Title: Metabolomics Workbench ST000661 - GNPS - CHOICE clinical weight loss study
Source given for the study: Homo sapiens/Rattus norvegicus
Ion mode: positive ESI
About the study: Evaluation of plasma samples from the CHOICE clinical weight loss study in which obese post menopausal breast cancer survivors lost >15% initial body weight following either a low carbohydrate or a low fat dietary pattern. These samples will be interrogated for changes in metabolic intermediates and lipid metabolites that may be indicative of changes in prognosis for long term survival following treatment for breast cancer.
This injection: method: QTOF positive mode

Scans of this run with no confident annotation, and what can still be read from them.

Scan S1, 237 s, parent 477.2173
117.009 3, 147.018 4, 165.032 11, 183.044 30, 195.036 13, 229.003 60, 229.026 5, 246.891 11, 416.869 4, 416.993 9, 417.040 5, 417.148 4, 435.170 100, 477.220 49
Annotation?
Ion formula probably C22H39O7P2+. (p = 0.74).
Annotated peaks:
165.032: C5H10O4P+
183.044: C12H7O2+
229.003: C5H11O6P2+
435.170: C19H33O7P2+ (C3H6 lost)
477.220: C22H39O7P2+ (precursor)

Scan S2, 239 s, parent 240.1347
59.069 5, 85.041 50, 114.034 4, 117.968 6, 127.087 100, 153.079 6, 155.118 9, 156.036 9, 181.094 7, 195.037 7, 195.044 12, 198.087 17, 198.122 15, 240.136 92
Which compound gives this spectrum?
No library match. No formula scored well. Mass differences fit C3H6 to 198.087. Small ions: 127.087 C6H11N2O+.

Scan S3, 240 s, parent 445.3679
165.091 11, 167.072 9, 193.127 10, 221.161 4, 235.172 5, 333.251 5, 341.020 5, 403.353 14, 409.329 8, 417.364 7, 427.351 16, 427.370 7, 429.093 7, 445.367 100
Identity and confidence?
Ion formula probably C29H49O3+.

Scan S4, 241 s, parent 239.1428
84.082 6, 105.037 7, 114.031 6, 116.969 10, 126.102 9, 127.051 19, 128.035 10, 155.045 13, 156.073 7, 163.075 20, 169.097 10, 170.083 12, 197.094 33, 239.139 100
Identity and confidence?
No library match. No formula scored well.

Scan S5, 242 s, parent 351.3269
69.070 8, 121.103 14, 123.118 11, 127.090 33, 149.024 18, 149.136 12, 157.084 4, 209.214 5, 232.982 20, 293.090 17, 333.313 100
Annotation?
Ion formula probably C23H43O2+. A better scan would help confirm this.

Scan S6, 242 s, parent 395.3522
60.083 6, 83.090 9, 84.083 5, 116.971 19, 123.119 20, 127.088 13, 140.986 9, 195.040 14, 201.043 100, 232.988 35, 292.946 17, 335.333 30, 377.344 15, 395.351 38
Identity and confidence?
Ion formula probably C25H47O3+. A better scan would help confirm this. Some main peaks are unassigned, so the spectrum may be mixed.

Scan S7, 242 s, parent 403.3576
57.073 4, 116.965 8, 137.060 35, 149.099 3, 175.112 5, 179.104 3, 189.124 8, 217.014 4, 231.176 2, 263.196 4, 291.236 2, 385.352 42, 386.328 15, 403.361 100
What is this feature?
Composition C27H47O2+; not identified further. A better scan would help confirm this.

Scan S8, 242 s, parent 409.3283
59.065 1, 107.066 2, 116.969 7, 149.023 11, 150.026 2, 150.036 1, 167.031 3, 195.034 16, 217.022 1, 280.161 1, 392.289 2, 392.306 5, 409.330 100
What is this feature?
Ion formula probably C23H46NaO4+. This ion alone may not settle the call.

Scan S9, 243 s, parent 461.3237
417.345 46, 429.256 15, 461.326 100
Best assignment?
Composition C26H46NaO5+; not identified further. This ion alone may not settle the call.

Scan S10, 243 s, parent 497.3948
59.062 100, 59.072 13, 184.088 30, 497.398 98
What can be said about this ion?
Composition C28H53N2O5+; not identified further. This ion alone may not settle the call.

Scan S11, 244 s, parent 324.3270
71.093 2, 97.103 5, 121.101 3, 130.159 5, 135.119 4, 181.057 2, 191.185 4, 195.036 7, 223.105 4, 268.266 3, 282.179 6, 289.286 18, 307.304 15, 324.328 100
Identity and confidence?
Ion formula probably C21H42NO+. This ion alone may not settle the call.

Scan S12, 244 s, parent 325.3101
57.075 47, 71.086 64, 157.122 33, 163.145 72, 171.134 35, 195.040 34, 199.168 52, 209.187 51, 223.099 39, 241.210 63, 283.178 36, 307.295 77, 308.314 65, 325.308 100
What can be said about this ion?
Ion formula probably C21H41O2+.

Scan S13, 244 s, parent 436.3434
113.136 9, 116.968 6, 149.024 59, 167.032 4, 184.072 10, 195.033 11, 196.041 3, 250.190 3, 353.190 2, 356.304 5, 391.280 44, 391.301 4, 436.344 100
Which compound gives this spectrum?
Composition C26H46NO4+; not identified further. A better scan would help confirm this.

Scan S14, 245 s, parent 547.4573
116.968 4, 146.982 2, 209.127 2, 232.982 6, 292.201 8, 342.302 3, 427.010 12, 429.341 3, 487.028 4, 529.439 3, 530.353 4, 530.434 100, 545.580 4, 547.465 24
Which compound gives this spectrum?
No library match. Candidate ion formulas, none certain: C32H59N4O3+, score 0.49. Mass differences fit NH3 to 530.434.

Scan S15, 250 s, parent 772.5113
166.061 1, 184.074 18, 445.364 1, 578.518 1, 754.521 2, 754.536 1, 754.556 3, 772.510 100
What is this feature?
Probably PS 35:3, C41H74NO10P, as [M+H]+. (p = 0.72).
Annotated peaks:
184.074: C5H15NO4P+
772.510: C41H75NO10P+ (precursor)

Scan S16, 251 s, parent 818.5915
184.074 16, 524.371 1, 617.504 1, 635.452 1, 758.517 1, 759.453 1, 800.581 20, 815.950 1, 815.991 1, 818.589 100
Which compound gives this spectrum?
Likely formula C44H84NO10P ([M+H]+, ion C44H85NO10P+). Class: Glycerophospholipids. A better scan would help confirm this. (p = 0.74).
Annotated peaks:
184.074: C5H15NO4P+
800.581: C44H83NO9P+ (H2O lost)
818.589: C44H85NO10P+ (precursor)

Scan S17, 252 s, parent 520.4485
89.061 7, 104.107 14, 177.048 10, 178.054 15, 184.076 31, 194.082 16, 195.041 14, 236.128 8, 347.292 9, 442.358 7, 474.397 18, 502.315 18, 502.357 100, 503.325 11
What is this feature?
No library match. No formula scored well. Small ions: 104.107 C5H14NO+, 89.061 C4H9O2+.

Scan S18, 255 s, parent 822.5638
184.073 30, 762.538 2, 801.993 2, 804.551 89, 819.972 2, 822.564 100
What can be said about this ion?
Probably PC 38:6;O, C46H80NO9P, as [M+H]+. (p = 0.83).
Annotated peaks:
184.073: C5H15NO4P+
804.551: C46H79NO8P+ (H2O lost)
822.564: C46H81NO9P+ (precursor)

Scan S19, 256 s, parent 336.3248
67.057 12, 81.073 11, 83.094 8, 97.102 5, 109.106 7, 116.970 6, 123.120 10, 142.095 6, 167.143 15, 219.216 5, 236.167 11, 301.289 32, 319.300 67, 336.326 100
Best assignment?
Ion formula probably C22H42NO+. (p = 0.53).
Annotated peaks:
97.102: C7H13+
167.143: C11H19O+ (C11H23N lost)
301.289: C22H37+ (H2O + NH3 lost)
319.300: C22H39O+ (NH3 lost)
336.326: C22H42NO+ (precursor)

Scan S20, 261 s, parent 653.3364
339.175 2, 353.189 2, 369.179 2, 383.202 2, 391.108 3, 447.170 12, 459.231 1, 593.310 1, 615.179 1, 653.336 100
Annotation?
Ion formula probably C33H50N4NaO6S+. A better scan would help confirm this. (p = 0.67).
Possible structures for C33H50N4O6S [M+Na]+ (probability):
Remikiren, CC(C)(C)S(=O)(=O)CC(Cc1ccccc1)C(=O)NC(Cc1cnc[nH]1)C(=O)NC(CC1CCCCC1)C(O)C(O)C1CC1 (0.31)
none of these (0.69)

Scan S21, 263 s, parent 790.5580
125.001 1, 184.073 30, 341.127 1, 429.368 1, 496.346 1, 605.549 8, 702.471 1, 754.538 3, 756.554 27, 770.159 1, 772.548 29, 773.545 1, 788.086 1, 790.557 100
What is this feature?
Ion formula probably C42H81NO10P+. (p = 0.69).
Annotated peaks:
184.073: C5H15NO4P+
605.549: C39H73O4+ (C3H8NO6P lost)
702.471: C37H69NO9P+ (C5H12O lost)
754.538: C42H77NO8P+ (2 H2O lost)
772.548: C42H79NO9P+ (H2O lost)
790.557: C42H81NO10P+ (precursor)

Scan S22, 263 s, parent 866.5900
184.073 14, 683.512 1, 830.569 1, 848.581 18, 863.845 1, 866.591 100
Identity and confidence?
Probably PC 40:6;O2, C48H84NO10P, as [M+H]+. (p = 0.73).
Annotated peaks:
184.073: C5H15NO4P+
848.581: C48H83NO9P+ (H2O lost)
866.591: C48H85NO10P+ (precursor)

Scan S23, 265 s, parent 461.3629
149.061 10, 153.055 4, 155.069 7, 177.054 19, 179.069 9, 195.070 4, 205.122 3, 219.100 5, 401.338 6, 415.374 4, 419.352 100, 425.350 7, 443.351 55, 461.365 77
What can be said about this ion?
Likely formula C29H48O4 ([M+H]+, ion C29H49O4+). (p = 0.83).
Possible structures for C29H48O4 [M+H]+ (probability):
Cc1c(O)c(C)c(C(=O)O)c2c1CCC(C)(CCCC(C)CCCC(C)CCCC(C)C)O2 (0.06)
Cc1c(C)c2c(c(C(=O)O)c1O)CCC(C)(CCCC(C)CCCC(C)CCCC(C)C)O2 (0.05)
none of these (0.89)
Annotated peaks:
149.061: C9H9O2+
177.054: C10H9O3+
419.352: C27H47O3+ (C2H2O lost)
443.351: C29H47O3+ (H2O lost)
461.365: C29H49O4+ (precursor)

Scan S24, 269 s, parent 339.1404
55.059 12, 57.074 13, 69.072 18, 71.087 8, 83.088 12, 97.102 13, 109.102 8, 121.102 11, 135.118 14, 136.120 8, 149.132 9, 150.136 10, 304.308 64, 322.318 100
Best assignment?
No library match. No formula scored well. Small ions: 149.132 C11H17+, 135.118 C10H15+, 121.102 C9H13+, 109.102 C8H13+, 97.102 C7H13+, 71.087 C5H11+.

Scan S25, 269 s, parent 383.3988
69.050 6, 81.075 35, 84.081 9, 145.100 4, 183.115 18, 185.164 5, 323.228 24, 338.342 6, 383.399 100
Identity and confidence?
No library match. No formula scored well. Mass differences fit C2H7N to 338.342. Small ions: 84.081 C5H10N+. Often a marker: 84.081 (lysine or pipecolate immonium); isomers are possible.

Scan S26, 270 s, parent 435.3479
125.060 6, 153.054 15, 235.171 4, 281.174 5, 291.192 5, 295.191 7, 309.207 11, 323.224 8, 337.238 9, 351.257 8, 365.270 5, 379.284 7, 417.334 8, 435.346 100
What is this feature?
Ion formula probably C27H47O4+. (p = 0.78).
Annotated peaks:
125.060: C7H9O2+
153.054: C8H9O3+
235.171: C15H23O2+
281.174: C16H25O4+ (C11H22 lost)
295.191: C17H27O4+ (C10H20 lost)
309.207: C18H29O4+ (C9H18 lost)
323.224: C19H31O4+ (C8H16 lost)
337.238: C20H33O4+ (C7H14 lost)
365.270: C22H37O4+ (C5H10 lost)
379.284: C23H39O4+ (C4H8 lost)
435.346: C27H47O4+ (precursor)

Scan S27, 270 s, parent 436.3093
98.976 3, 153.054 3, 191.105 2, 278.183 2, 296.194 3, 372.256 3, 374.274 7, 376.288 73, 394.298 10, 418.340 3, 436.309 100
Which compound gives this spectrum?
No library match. No formula scored well. Mass differences fit C2H2O to 394.298, C2H4O2 to 376.288.

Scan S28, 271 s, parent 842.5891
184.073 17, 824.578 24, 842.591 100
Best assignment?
A weak lead: PC O-38:5;O3, C46H84NO10P, [M+H]+. (p = 0.59).
Annotated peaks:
184.073: C5H15NO4P+
824.578: C46H83NO9P+ (H2O lost)
842.591: C46H85NO10P+ (precursor)

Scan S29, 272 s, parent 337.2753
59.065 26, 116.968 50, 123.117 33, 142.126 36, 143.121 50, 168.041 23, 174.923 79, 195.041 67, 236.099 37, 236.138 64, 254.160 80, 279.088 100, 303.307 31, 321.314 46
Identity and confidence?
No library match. No formula scored well. Small ions: 123.117 C9H15+.
